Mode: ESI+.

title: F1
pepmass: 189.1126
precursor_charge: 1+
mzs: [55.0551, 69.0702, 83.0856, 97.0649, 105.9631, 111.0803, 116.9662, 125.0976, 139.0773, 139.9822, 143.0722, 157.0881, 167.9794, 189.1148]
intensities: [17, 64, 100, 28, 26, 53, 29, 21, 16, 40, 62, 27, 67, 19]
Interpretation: Likely formula C9H16O4 ([M+H]+, ion C9H17O4+). It comes off at 3.2 min.

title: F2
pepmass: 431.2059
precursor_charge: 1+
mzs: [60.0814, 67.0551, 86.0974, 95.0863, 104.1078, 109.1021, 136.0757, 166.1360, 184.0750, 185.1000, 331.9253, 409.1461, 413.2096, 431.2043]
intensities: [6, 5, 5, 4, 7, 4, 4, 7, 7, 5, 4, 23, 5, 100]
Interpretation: Low-mass fragments fit 109.1021 C8H13+, 104.1078 C5H14NO+, 95.0863 C7H11+, 86.0974 C5H12N+, 67.0551 C5H7+, 60.0814 C3H10N+. Formula: undetermined. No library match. It comes off at 3.2 min.

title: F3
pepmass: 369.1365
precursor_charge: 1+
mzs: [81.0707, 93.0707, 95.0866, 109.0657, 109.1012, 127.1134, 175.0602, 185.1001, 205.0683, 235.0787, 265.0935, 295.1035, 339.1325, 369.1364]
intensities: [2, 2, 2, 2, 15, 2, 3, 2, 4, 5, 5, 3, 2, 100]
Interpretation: Low-mass fragments fit 109.1012 C8H13+, 109.0657 C7H9O+, 95.0866 C7H11+, 93.0707 C7H9+, 81.0707 C6H9+. Candidate ion formulas, none certain: C12H26NaO11+ 0.15. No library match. It comes off at 3.2 min.

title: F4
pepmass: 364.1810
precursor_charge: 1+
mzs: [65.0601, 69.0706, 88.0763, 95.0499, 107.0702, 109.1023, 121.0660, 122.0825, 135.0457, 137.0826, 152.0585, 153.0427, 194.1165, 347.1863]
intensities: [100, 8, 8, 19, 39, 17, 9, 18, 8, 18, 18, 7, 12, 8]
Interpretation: Low-mass fragments fit 121.0660 C8H9O+, 109.1023 C8H13+, 107.0702 C4H11O3+, 95.0499 C6H7O+, 88.0763 C4H10NO+, 69.0706 C5H9+. Formula: undetermined. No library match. It comes off at 3.2 min.

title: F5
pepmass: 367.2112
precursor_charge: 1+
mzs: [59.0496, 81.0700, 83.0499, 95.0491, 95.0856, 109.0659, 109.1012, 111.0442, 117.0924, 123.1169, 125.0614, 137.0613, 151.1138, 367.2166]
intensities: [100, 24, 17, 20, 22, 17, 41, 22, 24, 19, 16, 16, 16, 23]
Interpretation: Tentative composition C20H31O6+. It comes off at 3.2 min.
Assigned peaks: 59.0496 C3H7O+; 81.0700 C6H9+; 83.0499 C5H7O+; 95.0491 C6H7O+; 95.0856 C7H11+; 109.0659 C7H9O+; 109.1012 C8H13+; 111.0442 C6H7O2+; 123.1169 C9H15+

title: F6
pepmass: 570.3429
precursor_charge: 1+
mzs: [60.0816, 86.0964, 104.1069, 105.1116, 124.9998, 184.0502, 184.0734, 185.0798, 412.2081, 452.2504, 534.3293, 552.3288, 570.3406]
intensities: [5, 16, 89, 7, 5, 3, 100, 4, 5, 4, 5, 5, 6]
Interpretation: Tentatively the lipid LPC 18:1;O3 (C26H52NO10P, [M+H]+). It comes off at 3.3 min.
Assigned peaks: 60.0816 C3H10N+; 86.0964 C5H12N+; 104.1069 C5H14NO+; 124.9998 C2H6O4P+; 184.0734 C5H15NO4P+; 185.0798 C9H13O4+; 412.2081 C17H35NO8P+; 552.3288 C26H51NO9P+ (H2O lost); 570.3406 C26H53NO10P+ precursor

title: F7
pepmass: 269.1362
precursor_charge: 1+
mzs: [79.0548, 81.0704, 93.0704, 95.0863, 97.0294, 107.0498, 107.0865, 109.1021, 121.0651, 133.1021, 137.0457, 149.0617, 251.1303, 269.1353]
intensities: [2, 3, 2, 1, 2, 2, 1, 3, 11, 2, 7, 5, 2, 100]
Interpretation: Low-mass fragments fit 133.1021 C10H13+, 109.1021 C8H13+, 107.0865 C8H11+, 95.0863 C7H11+, 93.0704 C7H9+, 81.0704 C6H9+, 79.0548 C6H7+. Formula: undetermined. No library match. It comes off at 3.3 min.

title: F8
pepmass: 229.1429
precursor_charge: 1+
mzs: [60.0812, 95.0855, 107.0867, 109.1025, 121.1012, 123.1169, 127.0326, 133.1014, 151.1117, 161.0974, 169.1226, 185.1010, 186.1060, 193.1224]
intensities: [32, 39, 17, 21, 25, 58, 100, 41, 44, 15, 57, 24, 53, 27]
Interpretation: The ion is C12H21O4+. It comes off at 3.3 min.
Assigned peaks: 95.0855 C7H11+; 107.0867 C8H11+; 121.1012 C9H13+; 123.1169 C9H15+; 133.1014 C10H13+ (C2H8O4 lost); 151.1117 C10H15O+ (C2H6O3 lost); 169.1226 C10H17O2+ (C2H4O2 lost); 193.1224 C12H17O2+ (2 H2O lost)

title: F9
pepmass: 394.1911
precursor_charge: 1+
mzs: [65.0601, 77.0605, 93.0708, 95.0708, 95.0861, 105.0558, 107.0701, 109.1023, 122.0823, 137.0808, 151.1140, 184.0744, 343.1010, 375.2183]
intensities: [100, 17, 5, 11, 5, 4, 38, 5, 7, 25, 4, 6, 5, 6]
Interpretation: Low-mass fragments fit 109.1023 C8H13+, 107.0701 C4H11O3+, 93.0708 C7H9+, 77.0605 C3H9O2+. Formula: undetermined. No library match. It comes off at 3.3 min.

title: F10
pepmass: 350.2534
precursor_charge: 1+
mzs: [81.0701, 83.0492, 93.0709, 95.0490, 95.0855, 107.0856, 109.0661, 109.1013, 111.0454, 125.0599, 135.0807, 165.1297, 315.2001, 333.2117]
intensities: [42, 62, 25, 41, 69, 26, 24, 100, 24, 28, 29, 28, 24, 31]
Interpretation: Tentative composition C17H36NO6+. Another ion of the same compound would help confirm this. It comes off at 3.4 min.
Assigned peaks: 81.0701 C6H9+; 83.0492 C5H7O+; 93.0709 C7H9+; 95.0490 C6H7O+; 95.0855 C7H11+; 107.0856 C8H11+; 109.0661 C7H9O+; 109.1013 C8H13+; 125.0599 C7H9O2+; 135.0807 C9H11O+

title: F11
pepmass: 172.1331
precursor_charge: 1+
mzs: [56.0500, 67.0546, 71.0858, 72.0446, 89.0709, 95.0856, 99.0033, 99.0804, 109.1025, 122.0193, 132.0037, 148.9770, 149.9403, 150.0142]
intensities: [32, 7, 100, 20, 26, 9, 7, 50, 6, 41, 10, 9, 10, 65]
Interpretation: Likely formula C9H17NO2 ([M+H]+, ion C9H18NO2+). It comes off at 3.4 min.
Assigned peaks: 56.0500 C3H6N+; 67.0546 C5H7+; 71.0858 C5H11+; 72.0446 C3H6NO+; 95.0856 C7H11+ (C2H7NO2 lost); 99.0804 C6H11O+ (C3H7NO lost)

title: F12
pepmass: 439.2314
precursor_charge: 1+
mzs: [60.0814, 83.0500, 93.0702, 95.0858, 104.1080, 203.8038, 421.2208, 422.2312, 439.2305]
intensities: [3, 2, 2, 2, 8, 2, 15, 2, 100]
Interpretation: Losses from the precursor: H2O to 421.2208. Low-mass fragments fit 104.1080 C5H14NO+, 95.0858 C7H11+, 93.0702 C7H9+, 83.0500 C5H7O+, 60.0814 C3H10N+. Candidate ion formulas, none certain: C24H31N4O4+ 0.10. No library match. It comes off at 3.5 min.

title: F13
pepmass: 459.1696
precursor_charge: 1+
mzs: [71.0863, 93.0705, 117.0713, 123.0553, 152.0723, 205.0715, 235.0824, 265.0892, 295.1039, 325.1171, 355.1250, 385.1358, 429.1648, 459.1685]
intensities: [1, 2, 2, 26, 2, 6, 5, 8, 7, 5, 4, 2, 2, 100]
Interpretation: Low-mass fragments fit 93.0705 C7H9+, 71.0863 C5H11+. Candidate ion formulas, none certain: C22H27N4O5S+ 0.24. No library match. It comes off at 3.6 min.

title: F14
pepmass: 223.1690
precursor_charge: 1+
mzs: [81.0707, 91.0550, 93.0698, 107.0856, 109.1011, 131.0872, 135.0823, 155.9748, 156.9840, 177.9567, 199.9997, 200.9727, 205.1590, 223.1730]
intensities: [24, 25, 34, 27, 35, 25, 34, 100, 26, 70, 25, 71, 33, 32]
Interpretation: The ion is C14H23O2+. Some main peaks are unassigned, so the spectrum may be mixed. It comes off at 3.6 min.

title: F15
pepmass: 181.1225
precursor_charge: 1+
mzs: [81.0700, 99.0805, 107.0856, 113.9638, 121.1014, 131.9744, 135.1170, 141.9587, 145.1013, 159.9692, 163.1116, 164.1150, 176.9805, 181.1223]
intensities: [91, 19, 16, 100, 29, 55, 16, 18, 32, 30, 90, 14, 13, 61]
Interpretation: The ion is C11H17O2+. It comes off at 3.6 min.
Assigned peaks: 81.0700 C6H9+; 99.0805 C6H11O+ (C5H6O lost); 107.0856 C8H11+ (C3H6O2 lost); 121.1014 C9H13+ (C2H4O2 lost); 135.1170 C10H15+ (CH2O2 lost); 145.1013 C11H13+ (2 H2O lost); 163.1116 C11H15O+ (H2O lost); 181.1223 C11H17O2+ precursor

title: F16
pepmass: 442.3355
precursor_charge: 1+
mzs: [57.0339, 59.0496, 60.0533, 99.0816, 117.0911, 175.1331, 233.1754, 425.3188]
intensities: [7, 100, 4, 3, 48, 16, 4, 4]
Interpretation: [M+NH4]+ of C21H44O8, probably PPG (7), CC(O)COC(C)COC(C)COC(C)COC(C)COC(C)COC(C)CO. It comes off at 3.6 min.
Assigned peaks: 57.0339 C3H5O+; 59.0496 C3H7O+; 117.0911 C6H13O2+; 175.1331 C9H19O3+; 233.1754 C12H25O4+
Chance of each structure for C21H44O8 [M+NH4]+: 86% PPG (7), CC(O)COC(C)COC(C)COC(C)COC(C)COC(C)COC(C)CO; 3% CC(O)COCC(C)OCC(C)OCC(C)OCC(C)OCC(C)OCC(C)O; 11% something else

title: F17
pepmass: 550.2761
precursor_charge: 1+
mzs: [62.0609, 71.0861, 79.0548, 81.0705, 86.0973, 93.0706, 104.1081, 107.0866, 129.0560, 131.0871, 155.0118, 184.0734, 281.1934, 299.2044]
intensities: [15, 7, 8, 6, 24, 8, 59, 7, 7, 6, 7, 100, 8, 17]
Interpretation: Low-mass fragments fit 107.0866 C8H11+, 104.1081 C5H14NO+, 93.0706 C7H9+, 86.0973 C5H12N+, 81.0705 C6H9+, 79.0548 C6H7+, 71.0861 C5H11+, 62.0609 C2H8NO+. Formula: undetermined. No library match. It comes off at 3.6 min.

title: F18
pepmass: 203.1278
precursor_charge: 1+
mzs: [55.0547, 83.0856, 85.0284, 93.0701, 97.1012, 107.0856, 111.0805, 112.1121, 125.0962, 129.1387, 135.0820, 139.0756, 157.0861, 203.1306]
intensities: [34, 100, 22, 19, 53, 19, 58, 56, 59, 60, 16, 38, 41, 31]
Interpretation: [M+H]+ of C10H18O4; a weak lead is Sebacic acid, O=C(O)CCCCCCCCC(=O)O or something close to it. It comes off at 3.6 min.
Assigned peaks: 55.0547 C4H7+; 83.0856 C6H11+; 85.0284 C4H5O2+; 93.0701 C7H9+; 97.1012 C7H13+; 107.0856 C8H11+ (C2H8O4 lost); 111.0805 C7H11O+ (C3H8O3 lost); 125.0962 C8H13O+ (C2H6O3 lost); 139.0756 C8H11O2+ (C2H8O2 lost); 157.0861 C8H13O3+ (C2H6O lost)
Chance of each structure for C10H18O4 [M+H]+: 30% COC(=O)CCCCCCCC(=O)O; 25% Sebacic acid, O=C(O)CCCCCCCCC(=O)O; 45% something else

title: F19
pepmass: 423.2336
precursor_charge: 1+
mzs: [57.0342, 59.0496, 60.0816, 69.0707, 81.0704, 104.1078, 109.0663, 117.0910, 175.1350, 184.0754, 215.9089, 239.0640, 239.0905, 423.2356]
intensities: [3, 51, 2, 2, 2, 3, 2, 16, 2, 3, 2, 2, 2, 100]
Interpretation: Low-mass fragments fit 104.1078 C5H14NO+, 59.0496 C3H7O+, 57.0342 C3H5O+. Candidate ion formulas, none certain: C18H35N2O9+ 0.13. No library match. It comes off at 3.6 min.

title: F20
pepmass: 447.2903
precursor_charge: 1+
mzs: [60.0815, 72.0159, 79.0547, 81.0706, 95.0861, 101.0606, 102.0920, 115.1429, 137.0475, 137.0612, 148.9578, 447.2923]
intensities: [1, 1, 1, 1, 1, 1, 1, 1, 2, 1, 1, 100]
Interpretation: Tentative composition C21H44NaO8+. Another ion of the same compound would help confirm this. It comes off at 3.6 min.

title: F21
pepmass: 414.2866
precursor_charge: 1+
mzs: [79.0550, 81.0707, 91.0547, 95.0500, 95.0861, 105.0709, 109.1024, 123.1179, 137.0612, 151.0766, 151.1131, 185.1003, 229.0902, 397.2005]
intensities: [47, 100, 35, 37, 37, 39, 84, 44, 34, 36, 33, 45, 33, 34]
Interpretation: Tentative composition C22H40NO6+. It comes off at 3.6 min.
Assigned peaks: 79.0550 C6H7+; 81.0707 C6H9+; 91.0547 C7H7+; 95.0500 C6H7O+; 95.0861 C7H11+; 105.0709 C8H9+; 109.1024 C8H13+; 123.1179 C9H15+; 151.0766 C9H11O2+

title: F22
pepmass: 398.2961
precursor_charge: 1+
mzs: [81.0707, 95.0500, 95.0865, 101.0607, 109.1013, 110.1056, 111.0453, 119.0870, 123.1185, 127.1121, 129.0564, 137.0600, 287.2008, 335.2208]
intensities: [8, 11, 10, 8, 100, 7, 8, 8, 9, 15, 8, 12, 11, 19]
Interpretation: Low-mass fragments fit 111.0453 C6H7O2+, 109.1013 C8H13+, 101.0607 C5H9O2+, 95.0865 C7H11+, 95.0500 C6H7O+, 81.0707 C6H9+. Formula: undetermined. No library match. It comes off at 3.7 min.

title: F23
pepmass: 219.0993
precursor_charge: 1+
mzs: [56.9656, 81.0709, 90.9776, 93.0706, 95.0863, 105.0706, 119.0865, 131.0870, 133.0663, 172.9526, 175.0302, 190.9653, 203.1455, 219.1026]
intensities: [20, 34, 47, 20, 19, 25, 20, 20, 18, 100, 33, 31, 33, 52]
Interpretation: Tentative composition C11H16NaO3+. It comes off at 3.7 min.

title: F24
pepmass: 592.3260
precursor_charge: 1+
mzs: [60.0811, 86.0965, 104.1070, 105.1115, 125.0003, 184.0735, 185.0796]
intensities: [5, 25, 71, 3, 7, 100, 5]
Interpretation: Low-mass fragments fit 104.1070 C5H14NO+, 86.0965 C5H12N+, 60.0811 C3H10N+. Candidate ion formulas, none certain: C28H51NO10P+ 0.34. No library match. It comes off at 3.7 min.

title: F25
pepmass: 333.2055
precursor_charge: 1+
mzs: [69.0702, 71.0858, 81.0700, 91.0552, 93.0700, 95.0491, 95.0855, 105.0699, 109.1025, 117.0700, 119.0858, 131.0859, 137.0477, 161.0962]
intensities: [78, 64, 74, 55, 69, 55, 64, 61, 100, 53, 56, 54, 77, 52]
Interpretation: The ion is C20H29O4+. It comes off at 3.7 min.
Assigned peaks: 69.0702 C5H9+; 71.0858 C5H11+; 81.0700 C6H9+; 91.0552 C7H7+; 93.0700 C7H9+; 95.0491 C6H7O+; 95.0855 C7H11+; 105.0699 C8H9+; 117.0700 C9H9+; 119.0858 C9H11+; 131.0859 C10H11+; 161.0962 C11H13O+

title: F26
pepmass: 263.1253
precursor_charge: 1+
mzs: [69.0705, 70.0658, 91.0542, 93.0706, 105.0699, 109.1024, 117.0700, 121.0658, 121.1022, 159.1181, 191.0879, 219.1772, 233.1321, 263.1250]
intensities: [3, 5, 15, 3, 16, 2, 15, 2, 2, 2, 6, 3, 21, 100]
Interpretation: Low-mass fragments fit 121.1022 C9H13+, 121.0658 C8H9O+, 109.1024 C8H13+, 105.0699 C8H9+, 93.0706 C7H9+, 91.0542 C7H7+, 70.0658 C4H8N+, 69.0705 C5H9+. Formula: undetermined. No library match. It comes off at 3.8 min.

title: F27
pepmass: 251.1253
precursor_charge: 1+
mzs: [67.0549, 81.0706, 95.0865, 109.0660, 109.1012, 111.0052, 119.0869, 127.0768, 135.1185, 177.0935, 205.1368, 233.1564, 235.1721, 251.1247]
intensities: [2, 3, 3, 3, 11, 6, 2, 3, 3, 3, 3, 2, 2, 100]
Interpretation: Tentative composition C12H20NaO4+. It comes off at 3.8 min.
Assigned peaks: 67.0549 C5H7+; 81.0706 C6H9+; 95.0865 C7H11+; 109.0660 C7H9O+; 109.1012 C8H13+; 111.0052 C3H4NaO3+; 251.1247 C12H20NaO4+ precursor

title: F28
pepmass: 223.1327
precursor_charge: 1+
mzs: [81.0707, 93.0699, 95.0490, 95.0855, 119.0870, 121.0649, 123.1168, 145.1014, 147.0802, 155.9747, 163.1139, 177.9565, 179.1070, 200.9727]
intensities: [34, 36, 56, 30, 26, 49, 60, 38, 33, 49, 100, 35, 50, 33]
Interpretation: The ion is C13H19O3+. It comes off at 3.9 min.
Assigned peaks: 81.0707 C6H9+; 93.0699 C7H9+; 95.0490 C6H7O+; 95.0855 C7H11+; 121.0649 C8H9O+; 123.1168 C9H15+; 145.1014 C11H13+ (C2H6O3 lost); 147.0802 C10H11O+ (C3H8O2 lost); 179.1070 C11H15O2+ (C2H4O lost)
Chance of each structure for C13H18O3 [M+H]+: 25% CC(=O)C=CC12OC1(C)C(=O)CCC2(C)C; 75% something else

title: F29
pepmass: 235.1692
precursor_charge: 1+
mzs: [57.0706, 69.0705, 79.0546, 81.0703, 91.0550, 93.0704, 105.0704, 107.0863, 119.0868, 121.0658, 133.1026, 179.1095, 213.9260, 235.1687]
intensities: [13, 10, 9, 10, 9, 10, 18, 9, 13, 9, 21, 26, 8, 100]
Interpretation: Likely formula C15H22O2 ([M+H]+, ion C15H23O2+). It comes off at 3.9 min.
Assigned peaks: 57.0706 C4H9+; 69.0705 C5H9+; 79.0546 C6H7+; 81.0703 C6H9+; 91.0550 C7H7+; 93.0704 C7H9+; 105.0704 C8H9+; 107.0863 C8H11+; 119.0868 C9H11+; 121.0658 C8H9O+; 235.1687 C15H23O2+ precursor
Chance of each structure for C15H22O2 [M+H]+: 20% 3,5-Ditert-butyl-4-hydroxybenzaldehyde, CC(C)(C)c1cc(C=O)cc(C(C)(C)C)c1O; 80% something else

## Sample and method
Sample origin: Mus musculus
Mass spectrometer: Q-Exactive
Preparation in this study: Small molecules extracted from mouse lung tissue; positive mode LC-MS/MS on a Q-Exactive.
This injection: latitude and longitude as deposited: 32.84 N, 117.26 W; medium: high-fat diet; setting: On counter; time: 6 weeks; method: positive mode LC-MS/MS, Q-Exactive; genotype: LDLR knockout; treatment: air control; material: lung tissue
Data set: Mouse Lung Tissue Extract
Repository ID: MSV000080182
